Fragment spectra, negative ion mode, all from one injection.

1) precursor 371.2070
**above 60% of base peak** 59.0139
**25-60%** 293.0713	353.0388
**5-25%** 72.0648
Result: Ion formula C19H31O7-; adduct and structure open. Much of the strong signal is not assigned to this ion. The spectrum may be mixed. RT 0.8 min. Energy setting: 30.

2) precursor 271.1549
**above 60% of base peak** 59.0137 [C2H3O2-]
**25-60%** 57.0347 [C3H5O-]	80.9328	87.0446 [C4H7O2- (loss of C10H16O3)]	271.1562 [C14H23O5- (precursor)]
**5-25%** 97.0660 [C6H9O- (loss of C8H14O4)]	115.8974
Result: Ion formula probably C14H23O5-. The spectrum may be mixed. RT 0.8 min. Energy setting: 30.

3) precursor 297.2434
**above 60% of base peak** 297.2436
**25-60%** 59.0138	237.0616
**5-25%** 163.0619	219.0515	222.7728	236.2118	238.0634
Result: Ion formula C18H33O3-; adduct and structure open. A better scan would help confirm this. The spectrum may be mixed. RT 0.8 min. Energy setting: 30.

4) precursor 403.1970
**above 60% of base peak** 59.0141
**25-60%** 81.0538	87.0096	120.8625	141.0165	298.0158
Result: Ion formula probably C19H31O9-. A better scan would help confirm this. Much of the strong signal is not assigned to this ion. The spectrum may be mixed. RT 0.8 min. Energy setting: 30.

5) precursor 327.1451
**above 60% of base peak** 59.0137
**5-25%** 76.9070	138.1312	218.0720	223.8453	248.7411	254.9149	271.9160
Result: Ion formula probably C16H23O7-. A better scan would help confirm this. Much of the strong signal is not assigned to this ion. The spectrum may be mixed. RT 0.8 min. Energy setting: 30.

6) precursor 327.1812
**above 60% of base peak** 59.0137 [C2H3O2-]
**5-25%** 89.0247 [C3H5O3-]
Result: Ion formula C17H27O6-; adduct and structure open. A better scan would help confirm this. The spectrum may be mixed. RT 0.8 min. Energy setting: 30.

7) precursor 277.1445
**above 60% of base peak** 59.0140 [C2H3O2-]	146.0821
**25-60%** 205.1600 [C14H21O- (loss of C2O3)]	233.1550 [C15H21O2- (loss of CO2)]
**5-25%** 127.1492	130.0334
Result: Ion formula probably C16H21O4-. The spectrum may be mixed. RT 0.8 min. Energy setting: 30.

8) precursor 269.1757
**above 60% of base peak** 59.0139 [C2H3O2-]	269.1758 [C15H25O4- (precursor)]
**25-60%** 93.0452	234.1643
Result: C15H25O4-; most likely C15H26O4 as [M-H]-. No structure assigned. The spectrum may be mixed. RT 0.8 min. Energy setting: 30.

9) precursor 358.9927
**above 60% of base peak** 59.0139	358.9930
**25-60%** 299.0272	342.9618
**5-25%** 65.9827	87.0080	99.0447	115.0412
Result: Formula candidates: C9H11O13S- (56% of fragment height); C13H12ClN2O4S2- (71% of fragment height). Top candidate: [M-H]- of C9H12O13S. Under C9H11O13S-: fragment formulas: 342.9618 C8H7O13S-, 99.0447 C5H7O2-, 87.0080 C3H3O3-, 59.0139 C2H3O2-. The spectrum may be mixed. RT 0.8 min. Energy setting: 30.

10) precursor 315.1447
**above 60% of base peak** 59.0137 [C2H3O2-]
**5-25%** 74.0529	80.9487	87.0090 [C3H3O3-]	315.1446 [C15H23O7- (precursor)]
Result: Ion formula C15H23O7-; adduct and structure open. A better scan would help confirm this. The spectrum may be mixed. RT 0.8 min. Energy setting: 30.

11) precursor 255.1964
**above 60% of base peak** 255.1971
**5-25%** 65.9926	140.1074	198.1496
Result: Ion formula C15H27O3-; adduct and structure open. A better scan would help confirm this. The spectrum may be mixed. RT 0.8 min. Energy setting: 30.

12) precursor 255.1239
**above 60% of base peak** 59.0138 [C2H3O2- (loss of C11H16O3)]	165.0913 [C10H13O2- (loss of C3H6O3)]	173.0441	255.1246 [C13H19O5- (precursor)]
Result: Ion formula probably C13H19O5-. The spectrum may be mixed. RT 0.8 min. Energy setting: 30.

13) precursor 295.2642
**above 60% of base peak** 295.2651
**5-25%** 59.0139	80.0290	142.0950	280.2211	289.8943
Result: Ion formula probably C19H35O2-. A better scan would help confirm this. The spectrum may be mixed. RT 0.8 min. Energy setting: 30.

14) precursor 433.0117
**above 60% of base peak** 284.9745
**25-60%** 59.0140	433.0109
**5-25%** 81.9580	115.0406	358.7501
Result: Reads as inorganic or metal-containing ion. The spectrum may be mixed. RT 0.8 min. Energy setting: 30.

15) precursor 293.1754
**above 60% of base peak** 221.1546 [C14H21O2- (loss of C3H4O2)]	236.1065	293.1762 [C17H25O4- (precursor)]
**25-60%** 59.0139 [C2H3O2-]	105.9245	193.1597 [C13H21O- (loss of C4H4O3)]
Result: C17H25O4-; most likely C17H26O4 as [M-H]-. No structure assigned. The spectrum may be mixed. RT 0.8 min. Energy setting: 30.
Chance of each structure for C17H26O4 [M-H]-: 6-Gingerol, CCCCCC(O)CC(=O)CCc1ccc(O)c(OC)c1 26% | something else 74%

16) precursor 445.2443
**above 60% of base peak** 59.0138 [C2H3O2-]
**25-60%** 87.0094 [C3H3O3-]	427.0554
**5-25%** 374.0292
Result: Ion formula probably C22H37O9-. This ion alone may not settle the call. The spectrum may be mixed. RT 0.8 min. Energy setting: 30.

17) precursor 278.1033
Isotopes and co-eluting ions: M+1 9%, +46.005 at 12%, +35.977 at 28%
**above 60% of base peak** 116.0506 [C8H6N- (loss of C6H10O5)]
**25-60%** 59.0139 [C2H3O2-]	73.9500	101.0247 [C4H5O3- (loss of C10H11NO2)]	175.7833	240.2693	253.0435
Result: Ion formula probably C14H16NO5-. This ion alone may not settle the call. RT 0.8 min. Energy setting: 30.

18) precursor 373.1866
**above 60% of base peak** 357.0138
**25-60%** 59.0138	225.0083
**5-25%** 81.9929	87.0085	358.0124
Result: Ion formula probably C18H29O8-. A better scan would help confirm this. Much of the strong signal is not assigned to this ion. The spectrum may be mixed. RT 0.8 min. Energy setting: 30.

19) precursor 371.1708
**above 60% of base peak** 59.0137 [C2H3O2-]
**25-60%** 87.0086 [C3H3O3-]	293.0697	353.0375
**5-25%** 115.0024	231.9604
Result: Ion formula probably C18H27O8-. A better scan would help confirm this. The spectrum may be mixed. RT 0.8 min. Energy setting: 30.

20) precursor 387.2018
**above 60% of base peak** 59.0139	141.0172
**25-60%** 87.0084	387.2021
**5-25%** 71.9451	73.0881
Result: Ion formula probably C19H31O8-. The spectrum may be mixed. RT 0.8 min. Energy setting: 30.

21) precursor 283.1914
**above 60% of base peak** 59.0138 [C2H3O2-]
**25-60%** 201.0255
**5-25%** 69.0556	83.0501 [C5H7O-]	136.0540	139.0542	182.2227	205.1234 [C13H17O2- (loss of C3H10O2)]	283.1913 [C16H27O4- (precursor)]
Result: Ion formula C16H27O4-; adduct and structure open. A better scan would help confirm this. The spectrum may be mixed. RT 0.8 min. Energy setting: 30.

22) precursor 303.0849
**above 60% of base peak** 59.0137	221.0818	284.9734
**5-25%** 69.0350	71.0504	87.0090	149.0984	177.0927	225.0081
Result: Not annotated. The spectrum may be mixed. RT 0.8 min. Energy setting: 30.

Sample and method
MS platform: Thermo Orbitrap ID-X Tribrid
Preparation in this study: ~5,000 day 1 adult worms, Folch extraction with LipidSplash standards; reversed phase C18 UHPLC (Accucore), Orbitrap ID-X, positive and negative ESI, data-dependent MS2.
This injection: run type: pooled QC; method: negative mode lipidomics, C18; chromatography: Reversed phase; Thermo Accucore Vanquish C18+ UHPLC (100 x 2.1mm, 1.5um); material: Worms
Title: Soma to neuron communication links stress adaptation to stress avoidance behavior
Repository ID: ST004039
